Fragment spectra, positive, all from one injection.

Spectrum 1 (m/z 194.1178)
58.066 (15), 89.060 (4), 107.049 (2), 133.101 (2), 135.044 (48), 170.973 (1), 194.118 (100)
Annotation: [M]+ of C11H16NO2; best candidate, uncertain: (4-carboxyphenyl)methyl-trimethylazanium, C[N+](C)(C)Cc1ccc(C(=O)O)cc1. Observed at 155 s.
Candidates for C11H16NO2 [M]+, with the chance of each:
(4-carboxyphenyl)methyl-trimethylazanium, C[N+](C)(C)Cc1ccc(C(=O)O)cc1 0.57
(3-carboxyphenyl)methyl-trimethylazanium, C[N+](C)(C)Cc1cccc(C(=O)O)c1 0.06
none of these 0.37

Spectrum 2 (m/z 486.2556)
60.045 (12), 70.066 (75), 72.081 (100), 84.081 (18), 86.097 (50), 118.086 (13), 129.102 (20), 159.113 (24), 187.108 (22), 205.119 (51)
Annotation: Best ion formula, uncertain: C21H36N5O8+. This spectrum alone may not be enough to confirm it. Observed at 157 s.

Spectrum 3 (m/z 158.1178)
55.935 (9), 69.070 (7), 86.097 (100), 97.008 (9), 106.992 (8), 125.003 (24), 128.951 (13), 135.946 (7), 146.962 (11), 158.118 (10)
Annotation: Likely formula C8H15NO2 ([M+H]+, ion C8H16NO2+). This scan alone may not settle the call. Observed at 157 s.
